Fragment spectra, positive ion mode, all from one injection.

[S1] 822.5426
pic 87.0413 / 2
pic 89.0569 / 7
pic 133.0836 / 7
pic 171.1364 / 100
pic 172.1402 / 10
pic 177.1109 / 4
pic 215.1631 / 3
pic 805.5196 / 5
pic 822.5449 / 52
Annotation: Ion formula probably C38H80NO17+. Another ion of the same compound would help confirm this. Retention time: 303 s.

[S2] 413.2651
pic 127.1100 / 2
pic 133.0853 / 5
pic 171.1381 / 30 <C10H19O2+>
pic 172.1398 / 6
pic 177.1120 / 3
pic 358.2782 / 2
pic 410.7224 / 4
pic 410.7600 / 5
pic 411.1934 / 2
pic 413.2654 / 100 <C24H38NaO4+ precursor>
Annotation: Ion C24H38NaO4+, likely [M+Na]+ of C24H38O4; structure open. This scan alone may not settle the call. Confidence 0.80. Retention time: 304 s.
Ranked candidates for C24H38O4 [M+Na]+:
Apocholic acid, CC(CCC(=O)O)C1CCC2=C3CCC4CC(O)CCC4(C)C3CC(O)C21C (0.34)
something else (0.66)

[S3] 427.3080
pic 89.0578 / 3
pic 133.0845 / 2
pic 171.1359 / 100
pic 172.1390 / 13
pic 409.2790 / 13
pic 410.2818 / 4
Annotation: Ranked ion formulas (unconfirmed): C25H39N4O2+ (64% of fragment height). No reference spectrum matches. Retention time: 294 s.

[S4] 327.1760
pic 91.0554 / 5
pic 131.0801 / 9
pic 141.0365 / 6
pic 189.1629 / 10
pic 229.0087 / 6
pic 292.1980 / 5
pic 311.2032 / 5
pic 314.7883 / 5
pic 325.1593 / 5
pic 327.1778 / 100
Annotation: No formula scored well. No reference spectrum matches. Retention time: 327 s.

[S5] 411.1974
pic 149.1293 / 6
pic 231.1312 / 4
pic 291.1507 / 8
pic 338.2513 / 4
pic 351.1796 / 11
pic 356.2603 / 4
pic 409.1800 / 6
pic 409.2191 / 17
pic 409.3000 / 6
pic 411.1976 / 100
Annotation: Ion formula probably C19H32NaO8+. This scan alone may not settle the call. Retention time: 307 s.

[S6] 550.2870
pic 131.0840 / 27
pic 171.1365 / 18 <C10H19O2+>
pic 173.1314 / 100 <C13H17+>
pic 231.1743 / 23 <C16H23O+>
pic 233.1517 / 34 <C15H21O2+>
pic 433.2211 / 25 <C24H33O7+ (CH11NO5 lost)>
pic 473.2373 / 35 <C23H37O10+ (C2H7NO2 lost)>
pic 474.2414 / 17
pic 493.2364 / 24
pic 547.3403 / 20
Annotation: Ion formula probably C25H44NO12+. This scan alone may not settle the call. Confidence 0.90. Retention time: 306 s.

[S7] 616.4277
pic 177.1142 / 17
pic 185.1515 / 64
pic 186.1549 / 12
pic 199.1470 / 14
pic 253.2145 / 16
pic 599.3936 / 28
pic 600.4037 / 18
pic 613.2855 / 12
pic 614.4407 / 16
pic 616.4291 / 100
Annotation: Ion formula probably C29H62NO12+. This scan alone may not settle the call. Retention time: 318 s.

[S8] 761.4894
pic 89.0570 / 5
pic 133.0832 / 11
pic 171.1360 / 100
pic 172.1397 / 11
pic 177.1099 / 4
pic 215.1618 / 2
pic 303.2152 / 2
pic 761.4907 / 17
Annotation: Ion formula probably C36H73O16+. This scan alone may not settle the call. Much of the strong signal is not assigned to this ion. Retention time: 302 s.

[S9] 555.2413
pic 89.0580 / 9
pic 131.0843 / 12 <C10H11+>
pic 171.1367 / 34 <C10H19O2+>
pic 172.1415 / 9
pic 173.1304 / 26
pic 435.1984 / 18
pic 495.2193 / 37 <C23H36NaO10+ (C2H4O2 lost)>
pic 496.2246 / 7
pic 553.2617 / 57
pic 555.2396 / 100 <C25H40NaO12+ precursor>
Annotation: Ion formula probably C25H40NaO12+. Another ion of the same compound would help confirm this. Confidence 0.78. Retention time: 305 s.

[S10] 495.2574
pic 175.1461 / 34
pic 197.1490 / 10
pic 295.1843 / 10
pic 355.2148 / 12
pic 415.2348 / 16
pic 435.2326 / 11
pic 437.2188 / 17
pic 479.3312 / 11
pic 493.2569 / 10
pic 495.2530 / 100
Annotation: Ion formula probably C24H40NaO9+. This scan alone may not settle the call. Retention time: 319 s.

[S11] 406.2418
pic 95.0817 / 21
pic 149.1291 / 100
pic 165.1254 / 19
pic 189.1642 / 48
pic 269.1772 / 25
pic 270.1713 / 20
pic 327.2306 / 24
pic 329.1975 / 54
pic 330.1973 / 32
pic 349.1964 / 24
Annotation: Composition C19H36NO8+; not identified further. This scan alone may not settle the call. Much of the strong signal is not assigned to this ion. Retention time: 309 s.

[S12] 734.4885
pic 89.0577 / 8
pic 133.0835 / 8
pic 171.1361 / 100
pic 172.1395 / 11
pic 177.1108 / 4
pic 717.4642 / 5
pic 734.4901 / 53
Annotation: Ion formula probably C34H72NO15+. Another ion of the same compound would help confirm this. Much of the strong signal is not assigned to this ion. Retention time: 302 s.

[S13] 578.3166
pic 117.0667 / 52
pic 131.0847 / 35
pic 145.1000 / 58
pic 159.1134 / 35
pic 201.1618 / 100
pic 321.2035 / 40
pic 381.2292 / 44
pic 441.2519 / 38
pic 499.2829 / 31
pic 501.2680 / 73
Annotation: Ion formula probably C27H48NO12+. This scan alone may not settle the call. Retention time: 328 s.

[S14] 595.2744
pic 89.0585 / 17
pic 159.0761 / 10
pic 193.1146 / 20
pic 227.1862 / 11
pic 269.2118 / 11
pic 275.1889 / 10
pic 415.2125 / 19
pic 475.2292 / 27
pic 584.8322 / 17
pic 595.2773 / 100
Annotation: Precursor loses C6H12O6 to 415.2125. Fragments with one fitting formula: 159.0761 C6H11N2O3+. No formula scored well. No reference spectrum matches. Retention time: 329 s.

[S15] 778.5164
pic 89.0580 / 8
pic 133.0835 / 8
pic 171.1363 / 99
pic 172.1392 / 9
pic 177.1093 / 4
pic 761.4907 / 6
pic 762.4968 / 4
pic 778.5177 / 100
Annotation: Composition C36H76NO16+; not identified further. Another ion of the same compound would help confirm this. Retention time: 302 s.

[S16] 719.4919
pic 171.1370 / 7 <C10H19O2+>
pic 172.1405 / 3
pic 216.1810 / 3
pic 221.1487 / 4
pic 229.1970 / 3
pic 339.2652 / 7
pic 357.2778 / 100
pic 358.2802 / 23
pic 375.2896 / 9 <C24H39O3+>
pic 410.3237 / 6
Annotation: Ion formula probably C36H72NaO12+. Another ion of the same compound would help confirm this. Confidence 0.51. Retention time: 324 s.

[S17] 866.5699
pic 89.0581 / 13
pic 133.0833 / 15
pic 171.1366 / 100 <C10H19O2+>
pic 172.1403 / 15
pic 177.1056 / 6
pic 215.1632 / 4 <C12H23O3+>
pic 303.2128 / 3
pic 473.2892 / 5 <C28H41O6+>
pic 849.5453 / 7 <C40H81O18+ (NH3 lost)>
pic 866.5707 / 59 <C40H84NO18+ precursor>
Annotation: [M+NH4]+ of C40H80O18; best candidate, uncertain: CCCCCCCC(=O)OCCOCCOCCOCCOCCOCCOCCOCCOCCOCCOCCOCCOCCOCCOCCOCCO. Class: Fatty Acyls. Confidence 0.70. Retention time: 304 s.
Ranked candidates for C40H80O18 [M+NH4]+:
CCCCCCCC(=O)OCCOCCOCCOCCOCCOCCOCCOCCOCCOCCOCCOCCOCCOCCOCCOCCO (0.70)
something else (0.30)

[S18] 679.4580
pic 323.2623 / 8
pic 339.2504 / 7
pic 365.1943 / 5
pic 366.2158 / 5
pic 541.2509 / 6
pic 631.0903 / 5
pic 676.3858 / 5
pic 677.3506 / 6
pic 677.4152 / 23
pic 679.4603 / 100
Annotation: Ion formula probably C33H68NaO12+. Another ion of the same compound would help confirm this. Retention time: 319 s.

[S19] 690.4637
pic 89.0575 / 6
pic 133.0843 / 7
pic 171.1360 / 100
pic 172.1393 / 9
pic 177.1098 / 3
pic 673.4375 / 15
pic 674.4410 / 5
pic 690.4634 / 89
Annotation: Ion formula probably C32H68NO14+. This scan alone may not settle the call. Retention time: 300 s.

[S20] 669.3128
pic 89.0589 / 10 <C4H9O2+>
pic 115.0374 / 12
pic 133.0822 / 10
pic 323.2575 / 23 <C20H35O3+>
pic 335.1617 / 21
pic 343.1294 / 13
pic 357.1481 / 100 <C24H21O3+>
pic 489.3437 / 26
pic 490.3405 / 13
pic 666.3844 / 11
Annotation: Ion formula probably C31H50NaO14+. This scan alone may not settle the call. Confidence 0.59. Retention time: 314 s.

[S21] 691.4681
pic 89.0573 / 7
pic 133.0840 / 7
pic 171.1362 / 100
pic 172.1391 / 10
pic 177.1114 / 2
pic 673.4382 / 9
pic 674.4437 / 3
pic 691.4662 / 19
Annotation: Ion formula probably C32H68NO14+. What was isolated is the M+1 isotope of that ion. Retention time: 301 s.

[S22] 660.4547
pic 117.0877 / 32
pic 133.0849 / 31
pic 175.1356 / 16 <C12H17N+•>
pic 185.1536 / 100 <C11H21O2+>
pic 186.1537 / 15
pic 207.0050 / 13
pic 335.1658 / 13
pic 643.4214 / 16 <C31H63O13+ (NH3 lost)>
pic 657.4861 / 13
pic 660.4499 / 58 <C31H66NO13+ precursor>
Annotation: Ion formula probably C31H66NO13+. Confidence 0.58. Retention time: 318 s.
Ranked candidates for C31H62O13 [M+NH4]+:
CCCCCCCCC(=O)OCCOCCOCCOCCOCCOCCOCCOCCOCCOCCOCCO (0.14)
something else (0.86)

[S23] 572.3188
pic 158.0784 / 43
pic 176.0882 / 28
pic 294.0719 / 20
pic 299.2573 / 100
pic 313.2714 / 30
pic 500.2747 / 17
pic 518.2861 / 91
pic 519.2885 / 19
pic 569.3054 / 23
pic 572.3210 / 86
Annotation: Precursor loses 3 H2O to 518.2861. No formula scored well. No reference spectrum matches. Retention time: 328 s.

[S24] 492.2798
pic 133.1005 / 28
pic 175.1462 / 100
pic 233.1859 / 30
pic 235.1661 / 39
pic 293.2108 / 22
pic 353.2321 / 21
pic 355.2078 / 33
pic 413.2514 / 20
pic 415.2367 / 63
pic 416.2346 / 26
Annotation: Ion formula probably C23H42NO10+. This scan alone may not settle the call. Much of the strong signal is not assigned to this ion. Retention time: 319 s.

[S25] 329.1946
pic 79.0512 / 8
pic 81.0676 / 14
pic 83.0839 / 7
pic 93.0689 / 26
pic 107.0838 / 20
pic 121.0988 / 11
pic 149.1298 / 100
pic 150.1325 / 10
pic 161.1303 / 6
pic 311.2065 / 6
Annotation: Composition C17H29O6+; not identified further. This scan alone may not settle the call. Much of the strong signal is not assigned to this ion. Retention time: 314 s.

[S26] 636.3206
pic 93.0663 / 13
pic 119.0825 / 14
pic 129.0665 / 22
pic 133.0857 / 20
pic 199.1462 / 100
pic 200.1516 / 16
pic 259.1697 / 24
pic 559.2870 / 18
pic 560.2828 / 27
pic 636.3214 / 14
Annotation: No formula scored well. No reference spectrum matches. Retention time: 315 s.

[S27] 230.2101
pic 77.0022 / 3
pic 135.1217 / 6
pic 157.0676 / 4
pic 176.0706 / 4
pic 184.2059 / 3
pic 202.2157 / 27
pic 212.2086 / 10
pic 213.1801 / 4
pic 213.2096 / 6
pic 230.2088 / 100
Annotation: Precursor loses CO to 202.2157. No formula scored well. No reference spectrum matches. Retention time: 308 s.

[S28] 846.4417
pic 119.0835 / 54
pic 133.0649 / 7 <C9H9O+>
pic 135.0779 / 19
pic 281.1385 / 13 <C15H21O5+>
pic 297.1449 / 7
pic 415.2102 / 100 <C24H31O6+>
pic 416.2123 / 12
pic 432.2368 / 37 <C24H34NO6+>
pic 437.1930 / 11 <C26H29O6+>
pic 843.3889 / 7
Annotation: Ion formula probably C48H64NO12+. Another ion of the same compound would help confirm this. Confidence 0.67. Retention time: 310 s.

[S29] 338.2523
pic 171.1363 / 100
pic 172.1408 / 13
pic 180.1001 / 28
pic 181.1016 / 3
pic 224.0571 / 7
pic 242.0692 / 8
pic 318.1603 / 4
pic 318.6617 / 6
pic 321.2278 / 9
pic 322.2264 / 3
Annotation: Ion formula probably C16H36NO6+. Another ion of the same compound would help confirm this. Retention time: 289 s.

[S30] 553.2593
pic 119.0848 / 13 <C9H11+>
pic 133.0858 / 16
pic 171.1363 / 20
pic 173.1303 / 51
pic 233.1506 / 20 <C13H22NaO2+>
pic 433.2152 / 24
pic 473.2342 / 24
pic 493.2389 / 19 <C24H38NaO9+ (C2H4O2 lost)>
pic 495.2145 / 18
pic 553.2610 / 100 <C26H42NaO11+ precursor>
Annotation: Ion formula probably C26H42NaO11+. This scan alone may not settle the call. Confidence 0.83. Retention time: 307 s.

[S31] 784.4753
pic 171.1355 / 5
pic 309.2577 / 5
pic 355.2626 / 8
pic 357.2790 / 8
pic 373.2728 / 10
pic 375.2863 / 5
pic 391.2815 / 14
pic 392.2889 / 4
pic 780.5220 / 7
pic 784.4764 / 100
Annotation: Ion formula probably C36H72NaO16+. What was isolated is the M+1 isotope of that ion. Confidence 0.73. Retention time: 302 s.

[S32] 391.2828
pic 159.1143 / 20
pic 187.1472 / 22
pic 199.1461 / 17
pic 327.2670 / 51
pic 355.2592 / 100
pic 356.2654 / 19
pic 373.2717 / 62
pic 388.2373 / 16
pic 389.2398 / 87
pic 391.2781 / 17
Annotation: Composition C24H39O4+; not identified further. This scan alone may not settle the call. Retention time: 293 s.

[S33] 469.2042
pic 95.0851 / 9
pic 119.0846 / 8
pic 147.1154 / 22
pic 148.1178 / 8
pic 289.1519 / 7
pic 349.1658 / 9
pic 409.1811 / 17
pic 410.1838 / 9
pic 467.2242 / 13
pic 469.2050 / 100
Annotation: Ion formula probably C21H34NaO10+. Retention time: 292 s.

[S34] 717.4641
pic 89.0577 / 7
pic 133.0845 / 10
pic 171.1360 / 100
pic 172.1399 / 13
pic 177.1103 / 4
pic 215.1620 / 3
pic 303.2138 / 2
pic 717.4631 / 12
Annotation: Ion formula probably C34H69O15+. This scan alone may not settle the call. Much of the strong signal is not assigned to this ion. Retention time: 301 s.

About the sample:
Source: Homo sapiens
Mass spectrometer: maXis
Study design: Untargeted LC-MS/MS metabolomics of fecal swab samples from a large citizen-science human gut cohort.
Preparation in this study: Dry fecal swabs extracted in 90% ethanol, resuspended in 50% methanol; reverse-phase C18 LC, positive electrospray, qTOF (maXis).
Clinical group: unhealthy (not otherwise specified)
Material: feces
Extract: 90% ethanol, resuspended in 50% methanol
Data set: AmericanGut3K dataset
